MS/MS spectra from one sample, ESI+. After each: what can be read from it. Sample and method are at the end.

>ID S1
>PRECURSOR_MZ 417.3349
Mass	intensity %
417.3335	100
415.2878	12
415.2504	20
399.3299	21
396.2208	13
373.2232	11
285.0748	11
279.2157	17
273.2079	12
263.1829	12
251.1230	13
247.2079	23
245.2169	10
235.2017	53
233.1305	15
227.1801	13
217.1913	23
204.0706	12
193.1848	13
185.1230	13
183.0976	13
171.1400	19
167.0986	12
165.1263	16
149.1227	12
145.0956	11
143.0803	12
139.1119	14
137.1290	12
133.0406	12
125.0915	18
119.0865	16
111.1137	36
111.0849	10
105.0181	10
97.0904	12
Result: Ion formula probably C27H45O3+. Much of the strong signal is not assigned to this ion. It comes off at 323 s.

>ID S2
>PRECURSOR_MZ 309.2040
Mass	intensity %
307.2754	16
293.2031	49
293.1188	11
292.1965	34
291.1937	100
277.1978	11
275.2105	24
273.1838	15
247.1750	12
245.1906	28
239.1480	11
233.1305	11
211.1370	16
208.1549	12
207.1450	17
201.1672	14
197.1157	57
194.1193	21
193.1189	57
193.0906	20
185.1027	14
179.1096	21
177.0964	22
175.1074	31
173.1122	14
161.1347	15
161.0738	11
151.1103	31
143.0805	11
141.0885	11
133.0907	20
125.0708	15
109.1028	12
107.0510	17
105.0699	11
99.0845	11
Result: Tentatively the lipid FA 18:4;O2 (C18H28O4, [M+H]+). Much of the strong signal is not assigned to this ion. It comes off at 323 s.

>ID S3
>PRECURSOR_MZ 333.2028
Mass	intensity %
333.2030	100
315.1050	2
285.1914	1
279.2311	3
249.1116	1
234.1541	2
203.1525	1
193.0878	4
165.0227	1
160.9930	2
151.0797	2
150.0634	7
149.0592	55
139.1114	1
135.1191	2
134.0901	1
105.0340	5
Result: Ion formula probably C20H29O4+. This scan alone may not settle the call. Estimated probability 0.74. It comes off at 332 s.
Peak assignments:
105.0340: C7H5O+
149.0592: C9H9O2+ (loss of C11H20O2)
193.0878: C11H13O3+ (loss of C9H16O)

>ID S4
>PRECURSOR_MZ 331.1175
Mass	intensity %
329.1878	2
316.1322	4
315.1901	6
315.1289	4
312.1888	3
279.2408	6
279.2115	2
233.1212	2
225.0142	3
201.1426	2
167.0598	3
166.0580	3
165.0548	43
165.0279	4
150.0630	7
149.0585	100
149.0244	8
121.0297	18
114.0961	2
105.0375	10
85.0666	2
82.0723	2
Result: C18H19O6+; most likely C18H18O6 as [M+H]+. No structure assigned. Class: Benzene and substituted derivatives. This scan alone may not settle the call. Estimated probability 0.92. It comes off at 337 s.
Chance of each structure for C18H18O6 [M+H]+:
O=C(OCCOCCOC(=O)c1ccc(O)cc1)c1ccccc1 (in silico) 7%
O=C(OCCOCCOC(=O)c1ccccc1O)c1ccccc1 (in silico) 4%
something else 89%
Peak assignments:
121.0297: C7H5O2+
149.0244: C8H5O3+ (loss of C10H14O3)
149.0585: C9H9O2+ (loss of C9H10O4)
165.0548: C9H9O3+ (loss of C9H10O3)

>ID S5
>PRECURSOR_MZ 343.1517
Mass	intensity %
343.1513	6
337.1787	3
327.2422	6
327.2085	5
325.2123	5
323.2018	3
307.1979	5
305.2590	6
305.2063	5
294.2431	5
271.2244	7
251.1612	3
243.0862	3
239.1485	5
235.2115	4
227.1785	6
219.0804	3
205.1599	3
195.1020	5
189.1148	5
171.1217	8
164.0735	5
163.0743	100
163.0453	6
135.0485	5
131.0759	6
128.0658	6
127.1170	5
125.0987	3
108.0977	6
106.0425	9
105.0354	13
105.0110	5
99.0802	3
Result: [M+H]+ of C20H22O5; best candidate, uncertain: Di(propylene glycol) dibenzoate, CC(COCC(C)OC(=O)c1ccccc1)OC(=O)c1ccccc1. Estimated probability 0.63. It comes off at 338 s.
Chance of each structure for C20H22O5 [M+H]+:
Di(propylene glycol) dibenzoate, CC(COCC(C)OC(=O)c1ccccc1)OC(=O)c1ccccc1 63%
2-(2-benzoyloxypropoxy)propyl benzoate, CC(COC(=O)c1ccccc1)OCC(C)OC(=O)c1ccccc1 3%
something else 34%
Peak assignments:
163.0743: C10H11O2+ (loss of C10H12O3)
195.1020: C11H15O3+ (loss of C9H8O2)
227.1785: C17H23+ (loss of C3O5)
343.1513: C20H23O5+ (precursor)

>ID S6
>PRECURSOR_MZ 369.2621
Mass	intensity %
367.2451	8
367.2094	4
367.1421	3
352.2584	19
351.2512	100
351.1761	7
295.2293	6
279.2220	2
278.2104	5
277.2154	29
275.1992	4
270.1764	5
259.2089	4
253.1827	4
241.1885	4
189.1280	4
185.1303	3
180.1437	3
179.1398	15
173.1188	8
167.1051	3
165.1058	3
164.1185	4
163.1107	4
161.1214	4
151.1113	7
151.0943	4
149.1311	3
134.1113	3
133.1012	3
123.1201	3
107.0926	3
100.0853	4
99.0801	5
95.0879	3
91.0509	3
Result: C21H37O5+; most likely C21H36O5 as [M+H]+. No structure assigned. Estimated probability 0.79. It comes off at 344 s.
Peak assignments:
99.0801: C6H11O+
151.1113: C10H15O+
163.1107: C11H15O+
173.1188: C9H17O3+ (loss of C12H20O2)
189.1280: C13H17O+ (loss of C8H20O4)
277.2154: C18H29O2+ (loss of C3H8O3)
295.2293: C18H31O3+ (loss of C3H6O2)
351.2512: C21H35O4+ (loss of H2O)

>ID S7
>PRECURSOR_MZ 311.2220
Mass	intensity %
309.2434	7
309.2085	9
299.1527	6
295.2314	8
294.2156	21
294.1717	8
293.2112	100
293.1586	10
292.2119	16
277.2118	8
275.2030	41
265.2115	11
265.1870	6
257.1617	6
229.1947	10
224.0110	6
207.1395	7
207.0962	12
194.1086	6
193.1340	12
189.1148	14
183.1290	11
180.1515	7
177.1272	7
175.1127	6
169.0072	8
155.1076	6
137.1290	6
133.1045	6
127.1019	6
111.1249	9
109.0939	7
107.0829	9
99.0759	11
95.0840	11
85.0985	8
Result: C18H31O4+; most likely C18H30O4 as [M+H]+. No structure assigned. Estimated probability 0.71. It comes off at 344 s.
Peak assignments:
95.0840: C7H11+
155.1076: C9H15O2+ (loss of C9H16O2)
177.1272: C12H17O+ (loss of C6H14O3)
207.1395: C13H19O2+ (loss of C5H12O2)
229.1947: C17H25+ (loss of CH6O4)
275.2030: C18H27O2+ (loss of 2 H2O)
293.2112: C18H29O3+ (loss of H2O)

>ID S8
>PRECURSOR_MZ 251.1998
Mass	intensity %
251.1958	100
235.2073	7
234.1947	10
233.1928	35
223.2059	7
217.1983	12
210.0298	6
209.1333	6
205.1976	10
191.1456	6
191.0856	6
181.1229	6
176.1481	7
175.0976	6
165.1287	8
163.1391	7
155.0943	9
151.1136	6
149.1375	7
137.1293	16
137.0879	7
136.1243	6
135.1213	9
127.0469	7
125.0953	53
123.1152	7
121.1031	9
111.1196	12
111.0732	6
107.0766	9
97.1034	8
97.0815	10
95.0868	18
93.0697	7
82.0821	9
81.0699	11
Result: Mass differences fit CO to 223.2059. Fragments with one fitting formula: 151.1136 C10H15O+, 95.0868 C7H11+. It comes off at 345 s.

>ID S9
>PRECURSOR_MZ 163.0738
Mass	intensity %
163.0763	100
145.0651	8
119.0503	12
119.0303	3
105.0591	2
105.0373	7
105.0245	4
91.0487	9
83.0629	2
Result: Ion formula probably C10H11O2+. It comes off at 345 s.

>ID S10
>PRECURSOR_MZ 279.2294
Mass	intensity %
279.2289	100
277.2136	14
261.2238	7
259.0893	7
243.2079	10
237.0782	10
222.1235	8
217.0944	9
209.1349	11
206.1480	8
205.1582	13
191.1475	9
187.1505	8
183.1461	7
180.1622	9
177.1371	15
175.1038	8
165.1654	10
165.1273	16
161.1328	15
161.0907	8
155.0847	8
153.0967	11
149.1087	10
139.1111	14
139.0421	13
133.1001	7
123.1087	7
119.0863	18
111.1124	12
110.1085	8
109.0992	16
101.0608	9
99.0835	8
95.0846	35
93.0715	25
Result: Ion formula probably C18H31O2+. It comes off at 346 s.

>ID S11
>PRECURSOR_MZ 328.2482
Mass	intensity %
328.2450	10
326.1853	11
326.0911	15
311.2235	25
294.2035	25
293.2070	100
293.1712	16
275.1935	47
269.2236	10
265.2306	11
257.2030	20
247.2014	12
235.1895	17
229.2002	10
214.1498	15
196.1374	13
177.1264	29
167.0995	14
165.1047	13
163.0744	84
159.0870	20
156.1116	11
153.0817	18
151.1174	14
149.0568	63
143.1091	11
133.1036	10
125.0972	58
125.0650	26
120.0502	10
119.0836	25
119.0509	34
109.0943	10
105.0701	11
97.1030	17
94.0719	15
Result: Ion formula probably C18H34NO4+. This scan alone may not settle the call. It comes off at 347 s.

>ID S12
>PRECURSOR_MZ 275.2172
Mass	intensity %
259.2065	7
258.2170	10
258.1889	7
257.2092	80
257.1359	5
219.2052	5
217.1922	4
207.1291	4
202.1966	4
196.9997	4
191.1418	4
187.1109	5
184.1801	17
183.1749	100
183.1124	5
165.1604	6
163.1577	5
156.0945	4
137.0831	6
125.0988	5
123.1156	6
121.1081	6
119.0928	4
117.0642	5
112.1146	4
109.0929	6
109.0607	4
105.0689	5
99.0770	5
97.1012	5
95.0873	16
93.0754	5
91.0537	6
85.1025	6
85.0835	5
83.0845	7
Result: Probably MG 12:0, C15H30O4, as [M+H]+. Estimated probability 0.71. It comes off at 348 s.
Peak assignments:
83.0845: C6H11+ (loss of C9H20O4)
85.1025: C6H13+ (loss of C9H18O4)
91.0537: C7H7+ (loss of C8H24O4)
95.0873: C7H11+ (loss of C8H20O4)
97.1012: C7H13+ (loss of C8H18O4)
105.0689: C8H9+ (loss of C7H22O4)
123.1156: C9H15+ (loss of C6H16O4)
183.1749: C12H23O+ (loss of C3H8O3)
191.1418: C13H19O+ (loss of C2H12O3)
257.2092: C15H29O3+ (loss of H2O)

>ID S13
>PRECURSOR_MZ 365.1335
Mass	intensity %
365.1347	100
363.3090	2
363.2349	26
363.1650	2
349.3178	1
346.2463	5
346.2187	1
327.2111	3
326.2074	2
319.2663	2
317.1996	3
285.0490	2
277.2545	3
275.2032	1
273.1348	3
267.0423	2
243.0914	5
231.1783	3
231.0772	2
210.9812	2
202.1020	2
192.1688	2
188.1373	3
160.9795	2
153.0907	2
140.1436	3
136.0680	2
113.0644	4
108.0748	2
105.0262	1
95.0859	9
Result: Composition C20H22NaO5+; not identified further. Another ion of the same compound would help confirm this. It comes off at 349 s.

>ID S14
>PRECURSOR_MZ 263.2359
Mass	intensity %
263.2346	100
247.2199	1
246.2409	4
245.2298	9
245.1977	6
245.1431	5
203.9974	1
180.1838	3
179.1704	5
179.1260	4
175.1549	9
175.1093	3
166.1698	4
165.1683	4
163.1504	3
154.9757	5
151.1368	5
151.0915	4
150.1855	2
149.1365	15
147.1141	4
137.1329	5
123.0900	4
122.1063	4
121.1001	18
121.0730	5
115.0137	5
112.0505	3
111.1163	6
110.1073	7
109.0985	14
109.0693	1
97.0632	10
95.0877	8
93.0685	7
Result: Composition C18H31O+; not identified further. It comes off at 351 s.

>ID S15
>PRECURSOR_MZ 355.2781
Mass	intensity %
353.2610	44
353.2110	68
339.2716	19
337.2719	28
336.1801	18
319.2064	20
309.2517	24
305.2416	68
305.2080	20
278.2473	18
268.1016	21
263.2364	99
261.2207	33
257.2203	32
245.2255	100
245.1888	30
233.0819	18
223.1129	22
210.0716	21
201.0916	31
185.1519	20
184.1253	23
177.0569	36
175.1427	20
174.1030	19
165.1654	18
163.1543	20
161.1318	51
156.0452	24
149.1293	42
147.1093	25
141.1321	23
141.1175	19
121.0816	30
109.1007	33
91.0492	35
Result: Fragments with one fitting formula: 165.1654 C12H21+, 163.1543 C6H19N4O+. It comes off at 354 s.

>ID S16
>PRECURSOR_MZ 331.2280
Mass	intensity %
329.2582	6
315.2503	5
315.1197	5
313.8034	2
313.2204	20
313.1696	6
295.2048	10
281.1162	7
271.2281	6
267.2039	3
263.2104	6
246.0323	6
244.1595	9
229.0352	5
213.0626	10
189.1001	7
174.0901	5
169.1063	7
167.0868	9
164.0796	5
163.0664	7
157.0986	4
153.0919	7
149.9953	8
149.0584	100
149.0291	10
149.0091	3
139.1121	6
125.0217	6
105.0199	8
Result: C21H31O3+; most likely C21H30O3 as [M+H]+. No structure assigned. This scan alone may not settle the call. Estimated probability 0.74. It comes off at 355 s.
Peak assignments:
125.0217: C6H5O3+
139.1121: C9H15O+ (loss of C12H16O2)
149.0584: C9H9O2+ (loss of C12H22O)
153.0919: C9H13O2+ (loss of C12H18O)
167.0868: C13H11+ (loss of C8H20O3)
295.2048: C21H27O+ (loss of 2 H2O)

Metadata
Source: Homo sapiens
MS platform: maXis
Treatment: decomposition of donor body outdoors
Method: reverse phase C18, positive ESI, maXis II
Material: skin swab
Extract: 80% methanol
Clinical group: deceased
Project: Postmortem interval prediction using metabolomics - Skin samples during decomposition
